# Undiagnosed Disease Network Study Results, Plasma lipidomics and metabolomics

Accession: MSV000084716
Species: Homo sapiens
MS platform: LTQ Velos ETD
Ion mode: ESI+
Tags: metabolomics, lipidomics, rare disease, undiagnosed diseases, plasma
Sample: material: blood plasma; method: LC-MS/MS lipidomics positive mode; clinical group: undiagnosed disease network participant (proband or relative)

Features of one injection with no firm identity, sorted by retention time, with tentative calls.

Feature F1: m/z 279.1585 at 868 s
strong (>30%): 149.0233 [C8H5O3+]
weak (<5%): 262.1774
Interpretation: [M+H]+ of C16H22O4; a weak lead is Dibutyl phthalate, CCCCOC(=O)c1ccccc1C(=O)OCCCC or something close to it. Class: Benzene and substituted derivatives.
Possible structures for C16H22O4 [M+H]+ (probability): Dibutyl phthalate, CCCCOC(=O)c1ccccc1C(=O)OCCCC 51%; Diisobutyl phthalate, CC(C)COC(=O)c1ccccc1C(=O)OCC(C)C 7%; MEHP, CCCCC(CC)COC(=O)c1ccccc1C(=O)O 5%; other 37%

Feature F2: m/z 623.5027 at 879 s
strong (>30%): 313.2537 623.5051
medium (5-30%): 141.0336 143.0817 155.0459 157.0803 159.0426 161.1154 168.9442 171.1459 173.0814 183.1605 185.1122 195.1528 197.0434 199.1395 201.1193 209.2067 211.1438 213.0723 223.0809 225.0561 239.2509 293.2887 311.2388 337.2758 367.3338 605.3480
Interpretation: Tentative composition C41H67O4+.

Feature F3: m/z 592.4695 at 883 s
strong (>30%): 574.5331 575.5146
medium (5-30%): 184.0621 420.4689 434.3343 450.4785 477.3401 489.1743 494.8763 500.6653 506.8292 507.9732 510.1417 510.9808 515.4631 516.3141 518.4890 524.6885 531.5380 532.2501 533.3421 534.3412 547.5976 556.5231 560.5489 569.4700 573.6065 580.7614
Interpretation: Ion formula C32H67NO6P+; adduct and structure open. This scan alone may not settle the call. Much of the strong signal is not assigned to this ion.

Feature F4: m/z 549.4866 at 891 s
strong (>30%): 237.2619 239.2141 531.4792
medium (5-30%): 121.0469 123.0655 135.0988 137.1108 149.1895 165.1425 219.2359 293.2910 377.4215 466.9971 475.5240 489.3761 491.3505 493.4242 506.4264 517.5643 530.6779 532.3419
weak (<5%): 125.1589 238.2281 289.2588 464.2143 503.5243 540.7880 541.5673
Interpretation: Tentative composition C35H65O4+.

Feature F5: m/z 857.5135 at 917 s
strong (>30%): 282.9399 575.4645 597.4687 [C33H66NaO7+]
medium (5-30%): 615.5509
weak (<5%): 264.9603 601.3124
Interpretation: Tentative composition C43H79NaO13P+.

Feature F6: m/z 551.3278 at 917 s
strong (>30%): 383.1409 [C22H24O4P+] 439.2034 [C26H32O4P+]
medium (5-30%): 327.0781 [C18H16O4P+] 495.2662 [C30H40O4P+ loss of C4H8]
Interpretation: Tentatively bis(2,4-ditert-butylphenyl) phenyl phosphate, CC(C)(C)c1ccc(OP(=O)(Oc2ccccc2)Oc2ccc(C(C)(C)C)cc2C(C)(C)C)c(C(C)(C)C)c1 (C34H47O4P, [M+H]+). Class: Organic phosphoric acids and derivatives.
Possible structures for C34H47O4P [M+H]+ (probability): bis(2,4-ditert-butylphenyl) phenyl phosphate, CC(C)(C)c1ccc(OP(=O)(Oc2ccccc2)Oc2ccc(C(C)(C)C)cc2C(C)(C)C)c(C(C)(C)C)c1 55%; other 45%

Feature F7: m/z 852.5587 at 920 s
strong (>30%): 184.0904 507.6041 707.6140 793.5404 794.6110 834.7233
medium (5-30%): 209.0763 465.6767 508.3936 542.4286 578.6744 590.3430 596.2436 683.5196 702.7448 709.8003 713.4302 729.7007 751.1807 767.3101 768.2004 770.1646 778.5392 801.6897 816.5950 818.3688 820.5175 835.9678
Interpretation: Tentative composition C48H79NNaO10+. This ion alone may not settle the call. Much of the strong signal is not assigned to this ion.

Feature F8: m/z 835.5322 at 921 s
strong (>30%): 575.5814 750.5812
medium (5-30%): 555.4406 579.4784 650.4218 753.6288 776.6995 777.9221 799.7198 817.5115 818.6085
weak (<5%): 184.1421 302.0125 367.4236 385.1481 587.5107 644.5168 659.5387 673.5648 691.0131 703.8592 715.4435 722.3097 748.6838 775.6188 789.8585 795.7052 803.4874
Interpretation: Tentative composition C43H80O13P+. This scan alone may not settle the call.

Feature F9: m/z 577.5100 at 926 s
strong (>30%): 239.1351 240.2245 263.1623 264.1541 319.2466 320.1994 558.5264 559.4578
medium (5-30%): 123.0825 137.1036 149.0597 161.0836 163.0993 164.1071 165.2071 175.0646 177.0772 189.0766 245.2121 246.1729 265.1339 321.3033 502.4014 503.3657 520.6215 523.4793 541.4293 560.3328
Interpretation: Precursor loses 3 H2O to 523.4793. Low-mass fragments fit 164.1071 C10H14NO+.

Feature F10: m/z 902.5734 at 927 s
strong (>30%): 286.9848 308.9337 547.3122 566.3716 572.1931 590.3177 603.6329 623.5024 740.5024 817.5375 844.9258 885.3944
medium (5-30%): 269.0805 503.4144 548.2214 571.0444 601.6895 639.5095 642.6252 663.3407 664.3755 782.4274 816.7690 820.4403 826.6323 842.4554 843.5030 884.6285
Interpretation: Tentative composition C47H85NO13P+.

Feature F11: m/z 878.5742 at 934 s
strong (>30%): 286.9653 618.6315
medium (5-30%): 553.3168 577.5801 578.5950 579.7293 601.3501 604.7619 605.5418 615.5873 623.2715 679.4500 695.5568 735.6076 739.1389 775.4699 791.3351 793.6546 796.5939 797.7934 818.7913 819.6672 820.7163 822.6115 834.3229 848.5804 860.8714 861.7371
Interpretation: Tentative composition C45H85NO13P+.

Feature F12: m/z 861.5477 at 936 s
strong (>30%): 601.5359 [C43H69O+] 776.6130
medium (5-30%): 579.3402 581.3661 [C32H53O9+] 676.6940 739.4228 758.5980 779.5402 [C41H80O11P+ loss of C4H2O2] 801.6936 802.5036 803.6452 843.5923
weak (<5%): 444.1738 518.6108 539.4218 697.5200 717.3454 718.1616 730.3764 737.3651 740.8146 741.6704 743.6210 751.0747 763.5461 792.1785 798.7742 844.9146
Interpretation: Probably PI 36:3, C45H81O13P, as [M+H]+. This scan alone may not settle the call.

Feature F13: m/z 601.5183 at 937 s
strong (>30%): 95.0852 [C7H11+] 109.1010 [C8H13+] 601.5185 [C39H69O4+ (precursor)]
medium (5-30%): 93.0695 [C7H9+] 97.1009 [C7H13+] 107.0853 [C8H11+] 111.1165 [C8H15+] 119.0854 [C9H11+] 121.1011 [C9H13+] 123.1166 [C9H15+] 133.1012 [C10H13+] 135.1168 [C10H15+] 137.1324 [C10H17+] 147.1167 [C11H15+] 149.1325 [C11H17+] 151.1480 [C11H19+] 161.1325 [C12H17+] 163.1480 [C12H19+] 175.1483 [C13H19+] 247.2417 [C18H31+] 263.2369 [C18H31O+] 265.2526 [C18H33O+]
weak (<5%): 91.0537 [C7H7+] 105.0697 [C8H9+] 111.0805 [C7H11O+] 153.1273 [C10H17O+] 165.1639 [C12H21+] 245.2259 [C18H29+]
Interpretation: Ion C39H69O4+, likely [M+H-H2O]+ of C39H70O5; structure open.

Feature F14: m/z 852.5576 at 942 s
strong (>30%): 283.0226 570.5977 [C40H76N+] 592.5880
medium (5-30%): 610.5258
weak (<5%): 265.0352
Interpretation: Tentative composition C43H83NO13P+. This ion alone may not settle the call.

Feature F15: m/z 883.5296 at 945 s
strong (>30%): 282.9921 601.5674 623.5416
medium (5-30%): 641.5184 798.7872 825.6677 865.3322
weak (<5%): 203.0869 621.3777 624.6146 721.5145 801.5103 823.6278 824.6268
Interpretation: Tentative composition C47H80O13P+. This scan alone may not settle the call.

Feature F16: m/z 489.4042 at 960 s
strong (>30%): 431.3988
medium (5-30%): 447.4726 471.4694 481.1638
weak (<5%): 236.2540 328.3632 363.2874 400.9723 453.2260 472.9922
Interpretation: Ranked ion formulas (unconfirmed): C30H53N2O3+, score 0.12.

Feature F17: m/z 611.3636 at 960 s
strong (>30%): 499.2397 [C32H36O3P+]
medium (5-30%): 443.1768 [C28H28O3P+] 555.3022 [C36H44O3P+ loss of C4H8]
weak (<5%): 184.0734
Interpretation: Tentative composition C40H52O3P+. Class: Benzene and substituted derivatives.
Possible structures for C40H51O3P [M+H]+ (probability): CC(C)(C)c1ccc(OP(Oc2ccc(-c3ccccc3)cc2)Oc2ccc(C(C)(C)C)cc2C(C)(C)C)c(C(C)(C)C)c1 (in silico) 10%; other 90%

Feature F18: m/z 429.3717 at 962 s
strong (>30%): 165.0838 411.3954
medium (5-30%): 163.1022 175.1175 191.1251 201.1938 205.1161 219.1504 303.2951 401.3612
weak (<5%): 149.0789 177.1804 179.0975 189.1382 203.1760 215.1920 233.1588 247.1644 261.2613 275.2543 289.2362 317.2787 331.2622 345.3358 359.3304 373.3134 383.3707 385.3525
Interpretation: Ion formula C29H49O2+; adduct and structure open. This scan alone may not settle the call. Much of the strong signal is not assigned to this ion.

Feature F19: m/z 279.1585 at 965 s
strong (>30%): 149.0232 [C8H5O3+]
weak (<5%): 262.1812
Interpretation: Ion C16H23O4+, likely [M+H]+ of C16H22O4; structure open. Class: Benzene and substituted derivatives.
Possible structures for C16H22O4 [M+H]+ (probability): Dibutyl phthalate, CCCCOC(=O)c1ccccc1C(=O)OCCCC 29%; Diisobutyl phthalate, CC(C)COC(=O)c1ccccc1C(=O)OCC(C)C 9%; Octyl hydrogen phthalate, CCCCCCCCOC(=O)c1ccccc1C(=O)O 6%; other 56%
